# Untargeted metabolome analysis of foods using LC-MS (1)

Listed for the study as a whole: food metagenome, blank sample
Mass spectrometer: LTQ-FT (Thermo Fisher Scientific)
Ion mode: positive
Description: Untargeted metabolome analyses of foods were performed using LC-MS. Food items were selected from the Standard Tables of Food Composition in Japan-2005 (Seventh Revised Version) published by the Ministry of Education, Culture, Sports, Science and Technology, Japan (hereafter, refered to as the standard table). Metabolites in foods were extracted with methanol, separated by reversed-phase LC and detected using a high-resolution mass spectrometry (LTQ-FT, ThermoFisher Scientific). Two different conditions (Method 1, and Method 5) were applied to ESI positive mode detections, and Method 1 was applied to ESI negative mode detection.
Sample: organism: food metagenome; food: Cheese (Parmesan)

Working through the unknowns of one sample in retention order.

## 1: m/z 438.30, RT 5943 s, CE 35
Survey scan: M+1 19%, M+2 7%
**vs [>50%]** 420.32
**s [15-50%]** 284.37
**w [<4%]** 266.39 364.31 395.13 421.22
Tentative composition C21H45NO6P+. The call may need more than this one scan.

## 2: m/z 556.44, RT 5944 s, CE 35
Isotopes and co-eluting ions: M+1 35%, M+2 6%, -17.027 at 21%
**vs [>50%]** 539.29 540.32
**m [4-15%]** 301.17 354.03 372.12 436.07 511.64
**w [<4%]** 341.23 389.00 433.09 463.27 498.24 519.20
Tentative composition C28H62NO9+. The call may need more than this one scan.

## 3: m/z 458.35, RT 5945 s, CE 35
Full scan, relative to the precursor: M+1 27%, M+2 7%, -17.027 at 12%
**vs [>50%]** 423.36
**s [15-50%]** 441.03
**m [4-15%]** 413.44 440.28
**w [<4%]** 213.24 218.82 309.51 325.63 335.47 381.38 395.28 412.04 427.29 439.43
Tentative composition C25H48NO6+. The call may need more than this one scan.

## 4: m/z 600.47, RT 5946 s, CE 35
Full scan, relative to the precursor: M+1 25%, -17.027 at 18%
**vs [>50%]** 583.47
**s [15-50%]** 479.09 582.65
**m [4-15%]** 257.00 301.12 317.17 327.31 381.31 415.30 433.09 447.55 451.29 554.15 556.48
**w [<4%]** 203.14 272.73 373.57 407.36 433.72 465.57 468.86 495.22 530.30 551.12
Tentative composition C30H66NO10+. The call may need more than this one scan.

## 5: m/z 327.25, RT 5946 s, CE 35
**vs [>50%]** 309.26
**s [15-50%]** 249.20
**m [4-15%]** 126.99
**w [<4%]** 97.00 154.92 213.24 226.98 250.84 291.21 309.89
Tentative composition C19H35O4+. The call may need more than this one scan. The spectrum may be mixed.

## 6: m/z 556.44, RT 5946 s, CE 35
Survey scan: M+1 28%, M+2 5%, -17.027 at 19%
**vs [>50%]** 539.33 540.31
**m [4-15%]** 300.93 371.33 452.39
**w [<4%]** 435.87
Tentative composition C28H62NO9+. The call may need more than this one scan.

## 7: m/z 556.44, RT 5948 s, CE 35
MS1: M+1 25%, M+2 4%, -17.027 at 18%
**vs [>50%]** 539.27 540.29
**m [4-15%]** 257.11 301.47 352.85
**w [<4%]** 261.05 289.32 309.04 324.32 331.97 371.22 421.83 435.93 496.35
Tentative composition C28H62NO9+. The call may need more than this one scan.

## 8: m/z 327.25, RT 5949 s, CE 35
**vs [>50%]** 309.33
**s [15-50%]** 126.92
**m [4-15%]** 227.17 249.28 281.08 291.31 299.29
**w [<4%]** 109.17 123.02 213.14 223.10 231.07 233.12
Tentative composition C19H35O4+. The call may need more than this one scan. The spectrum may be mixed.

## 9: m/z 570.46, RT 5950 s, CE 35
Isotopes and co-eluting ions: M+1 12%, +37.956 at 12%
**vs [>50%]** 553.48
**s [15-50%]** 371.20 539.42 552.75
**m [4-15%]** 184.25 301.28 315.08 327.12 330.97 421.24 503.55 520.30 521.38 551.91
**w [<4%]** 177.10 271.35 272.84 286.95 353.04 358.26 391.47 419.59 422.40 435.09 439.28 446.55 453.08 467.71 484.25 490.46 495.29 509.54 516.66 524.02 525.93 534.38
Tentative composition C29H64NO9+. The call may need more than this one scan.

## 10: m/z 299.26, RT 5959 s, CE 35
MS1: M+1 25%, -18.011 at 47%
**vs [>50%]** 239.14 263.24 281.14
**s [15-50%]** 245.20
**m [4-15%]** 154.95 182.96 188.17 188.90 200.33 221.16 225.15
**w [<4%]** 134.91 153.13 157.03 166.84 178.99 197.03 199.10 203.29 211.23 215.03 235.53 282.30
Tentative composition C18H35O3+. The call may need more than this one scan.

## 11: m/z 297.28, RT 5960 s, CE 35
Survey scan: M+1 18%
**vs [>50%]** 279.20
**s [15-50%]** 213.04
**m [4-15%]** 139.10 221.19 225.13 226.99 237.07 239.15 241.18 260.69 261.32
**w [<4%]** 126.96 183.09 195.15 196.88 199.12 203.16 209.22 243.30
Tentative composition C19H37O2+. The call may need more than this one scan.

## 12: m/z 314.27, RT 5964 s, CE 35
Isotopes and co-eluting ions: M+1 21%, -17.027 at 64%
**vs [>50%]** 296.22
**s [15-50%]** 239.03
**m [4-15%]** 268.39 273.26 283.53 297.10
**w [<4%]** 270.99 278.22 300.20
Tentative composition C18H36NO3+. The call may need more than this one scan.

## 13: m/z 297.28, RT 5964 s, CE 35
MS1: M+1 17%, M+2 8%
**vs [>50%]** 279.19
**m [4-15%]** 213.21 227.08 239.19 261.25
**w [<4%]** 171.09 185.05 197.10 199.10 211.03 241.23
Tentative composition C19H37O2+. The call may need more than this one scan.

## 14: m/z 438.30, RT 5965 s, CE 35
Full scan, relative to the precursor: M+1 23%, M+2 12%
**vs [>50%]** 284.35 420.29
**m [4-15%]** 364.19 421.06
Tentative composition C21H45NO6P+. The call may need more than this one scan.
Ranked candidates for C21H44NO6P [M+H]+: CCCCCCCCCCCCCCC=CNCCOP(=O)(O)OCC(O)CO (in silico), p=0.05; CCCCCCCCCCCCCCC=COCC(CO)OP(=O)(O)OCCN, p=0.04; other, p=0.91

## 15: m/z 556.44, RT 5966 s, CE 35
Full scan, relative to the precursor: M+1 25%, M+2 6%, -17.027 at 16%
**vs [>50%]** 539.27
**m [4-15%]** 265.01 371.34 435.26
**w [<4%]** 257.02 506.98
Tentative composition C28H62NO9+. The call may need more than this one scan.

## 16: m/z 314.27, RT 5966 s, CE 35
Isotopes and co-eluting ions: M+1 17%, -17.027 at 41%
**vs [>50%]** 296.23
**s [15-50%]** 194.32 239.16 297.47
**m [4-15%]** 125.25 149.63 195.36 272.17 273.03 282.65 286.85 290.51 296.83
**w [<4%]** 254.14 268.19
Tentative composition C18H36NO3+. The call may need more than this one scan.
